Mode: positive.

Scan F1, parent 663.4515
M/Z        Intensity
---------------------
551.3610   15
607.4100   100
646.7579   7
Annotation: Ion formula C42H64O4P+; adduct and structure open. A better scan would help confirm this. tR 5308 s.

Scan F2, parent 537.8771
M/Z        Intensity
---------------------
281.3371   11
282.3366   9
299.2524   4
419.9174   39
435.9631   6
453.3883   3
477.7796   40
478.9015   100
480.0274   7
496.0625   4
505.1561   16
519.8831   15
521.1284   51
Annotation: Reads as inorganic or metal-containing ion. A better scan would help confirm this. Estimated probability 0.78. tR 5319 s.

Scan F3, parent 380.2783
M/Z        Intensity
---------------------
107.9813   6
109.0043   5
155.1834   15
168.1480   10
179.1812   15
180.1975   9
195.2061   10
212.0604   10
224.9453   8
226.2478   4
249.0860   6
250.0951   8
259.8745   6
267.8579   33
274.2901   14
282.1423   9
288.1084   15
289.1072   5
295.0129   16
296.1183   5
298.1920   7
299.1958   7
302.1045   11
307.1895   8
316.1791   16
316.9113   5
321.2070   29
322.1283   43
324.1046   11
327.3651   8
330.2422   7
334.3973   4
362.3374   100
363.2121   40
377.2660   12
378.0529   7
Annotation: Best ion formula, uncertain: C22H38NO4+. A better scan would help confirm this. Some main peaks are unassigned, so the spectrum may be mixed. tR 5330 s.

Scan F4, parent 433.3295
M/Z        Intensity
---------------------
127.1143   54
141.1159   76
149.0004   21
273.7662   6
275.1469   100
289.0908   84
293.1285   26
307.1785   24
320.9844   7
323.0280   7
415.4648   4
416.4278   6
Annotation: Best ion formula, uncertain: C27H45O4+. This ion alone may not settle the call. Some main peaks are unassigned, so the spectrum may be mixed. tR 5329 s.

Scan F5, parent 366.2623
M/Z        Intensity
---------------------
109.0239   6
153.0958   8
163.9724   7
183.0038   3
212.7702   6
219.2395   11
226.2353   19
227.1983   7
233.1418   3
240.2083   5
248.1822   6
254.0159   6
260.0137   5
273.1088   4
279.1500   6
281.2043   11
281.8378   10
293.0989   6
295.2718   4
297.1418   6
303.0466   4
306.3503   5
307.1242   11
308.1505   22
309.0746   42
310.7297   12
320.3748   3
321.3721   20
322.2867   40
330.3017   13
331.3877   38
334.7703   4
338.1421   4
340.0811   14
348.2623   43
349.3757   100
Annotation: Best ion formula, uncertain: C21H36NO4+. Some main peaks are unassigned, so the spectrum may be mixed. tR 5337 s.

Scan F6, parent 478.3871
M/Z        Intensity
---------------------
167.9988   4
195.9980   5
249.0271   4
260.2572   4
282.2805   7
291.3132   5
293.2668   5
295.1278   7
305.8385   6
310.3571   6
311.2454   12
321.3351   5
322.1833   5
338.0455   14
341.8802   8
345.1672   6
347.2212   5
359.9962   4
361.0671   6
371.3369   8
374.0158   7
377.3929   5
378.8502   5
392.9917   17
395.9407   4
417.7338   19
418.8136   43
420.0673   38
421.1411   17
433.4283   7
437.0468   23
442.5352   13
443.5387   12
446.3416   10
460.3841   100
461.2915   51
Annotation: Best ion formula, uncertain: C29H52NO4+. Some main peaks are unassigned, so the spectrum may be mixed. tR 5352 s.

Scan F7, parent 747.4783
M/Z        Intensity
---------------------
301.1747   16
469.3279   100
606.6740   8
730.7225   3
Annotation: Best ion formula, uncertain: C44H68NaO8+. A better scan would help confirm this. Estimated probability 0.69. tR 5324 s.

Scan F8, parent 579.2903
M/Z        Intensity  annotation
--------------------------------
301.1070   100        C17H17O5+
301.7222   4
562.6749   13
Annotation: Best ion formula, uncertain: C32H44NaO8+. A better scan would help confirm this. Estimated probability 0.79. tR 5305 s.

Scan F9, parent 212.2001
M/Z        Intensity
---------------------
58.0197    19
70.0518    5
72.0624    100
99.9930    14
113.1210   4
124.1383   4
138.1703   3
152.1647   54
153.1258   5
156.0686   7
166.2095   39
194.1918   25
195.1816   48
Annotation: Best ion formula, uncertain: C13H26NO+. Some main peaks are unassigned, so the spectrum may be mixed. tR 5343 s.

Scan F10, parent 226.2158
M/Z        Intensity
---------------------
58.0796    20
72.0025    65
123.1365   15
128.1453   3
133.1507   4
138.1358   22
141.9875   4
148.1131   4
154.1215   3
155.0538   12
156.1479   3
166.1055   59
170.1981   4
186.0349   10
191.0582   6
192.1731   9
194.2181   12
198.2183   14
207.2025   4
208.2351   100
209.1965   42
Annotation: Best ion formula, uncertain: C14H28NO+. This ion alone may not settle the call. Some main peaks are unassigned, so the spectrum may be mixed. tR 5289 s.

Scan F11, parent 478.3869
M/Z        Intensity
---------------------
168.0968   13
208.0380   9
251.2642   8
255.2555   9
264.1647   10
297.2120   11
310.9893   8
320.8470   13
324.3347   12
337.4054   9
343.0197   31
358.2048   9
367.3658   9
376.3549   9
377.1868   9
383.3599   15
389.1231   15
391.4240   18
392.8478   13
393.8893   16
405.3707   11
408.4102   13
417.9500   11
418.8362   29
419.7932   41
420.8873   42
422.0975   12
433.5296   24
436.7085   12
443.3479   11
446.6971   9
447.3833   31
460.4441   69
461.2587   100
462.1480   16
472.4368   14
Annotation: Best ion formula, uncertain: C29H52NO4+. A better scan would help confirm this. tR 5288 s.

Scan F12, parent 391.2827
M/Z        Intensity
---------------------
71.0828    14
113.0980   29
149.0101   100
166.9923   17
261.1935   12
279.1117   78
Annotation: Best ion formula, uncertain: C24H39O4+. A better scan would help confirm this. Some main peaks are unassigned, so the spectrum may be mixed. tR 5336 s.

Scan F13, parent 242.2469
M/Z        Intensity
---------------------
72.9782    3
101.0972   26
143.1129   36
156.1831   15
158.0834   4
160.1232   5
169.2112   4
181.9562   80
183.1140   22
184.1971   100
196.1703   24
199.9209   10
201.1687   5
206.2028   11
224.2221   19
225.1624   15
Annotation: Best ion formula, uncertain: C15H32NO+. Some main peaks are unassigned, so the spectrum may be mixed. tR 5332 s.

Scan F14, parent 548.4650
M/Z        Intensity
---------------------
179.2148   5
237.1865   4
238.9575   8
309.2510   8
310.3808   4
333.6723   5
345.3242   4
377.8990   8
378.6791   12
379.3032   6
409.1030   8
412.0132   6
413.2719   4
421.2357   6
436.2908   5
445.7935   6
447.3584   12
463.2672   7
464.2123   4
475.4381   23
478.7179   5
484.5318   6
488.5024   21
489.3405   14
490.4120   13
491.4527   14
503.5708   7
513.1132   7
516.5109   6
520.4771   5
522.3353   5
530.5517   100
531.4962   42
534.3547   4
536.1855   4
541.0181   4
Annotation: Best ion formula, uncertain: C34H62NO4+. A better scan would help confirm this. Some main peaks are unassigned, so the spectrum may be mixed. tR 5346 s.

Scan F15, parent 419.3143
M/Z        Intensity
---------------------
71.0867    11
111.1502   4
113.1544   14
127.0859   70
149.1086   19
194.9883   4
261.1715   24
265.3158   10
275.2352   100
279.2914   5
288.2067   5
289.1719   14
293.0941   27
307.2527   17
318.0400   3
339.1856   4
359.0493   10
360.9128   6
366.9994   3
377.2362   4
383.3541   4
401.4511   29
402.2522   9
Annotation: Best ion formula, uncertain: C26H43O4+. A better scan would help confirm this. Some main peaks are unassigned, so the spectrum may be mixed. tR 5347 s.

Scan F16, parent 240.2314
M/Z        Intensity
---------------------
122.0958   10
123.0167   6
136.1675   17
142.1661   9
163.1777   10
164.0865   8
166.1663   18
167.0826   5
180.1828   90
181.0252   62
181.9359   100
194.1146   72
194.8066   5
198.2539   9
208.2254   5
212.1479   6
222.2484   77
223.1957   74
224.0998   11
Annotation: Best ion formula, uncertain: C15H30NO+. A better scan would help confirm this. Some main peaks are unassigned, so the spectrum may be mixed. tR 5297 s.

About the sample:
Organism: Homo sapiens
Acquired on: LTQ Orbitrap Velos
Study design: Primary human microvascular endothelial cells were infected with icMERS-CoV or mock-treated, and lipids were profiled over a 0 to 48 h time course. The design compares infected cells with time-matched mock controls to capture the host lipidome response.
Run details: treatment: mock infection; time: 12 h; extract: MPLEx chloroform phase (lipids); method: lipidomics, positive mode, HSS T3 column, LTQ Orbitrap Velos; material: primary human microvascular endothelial cells
Study: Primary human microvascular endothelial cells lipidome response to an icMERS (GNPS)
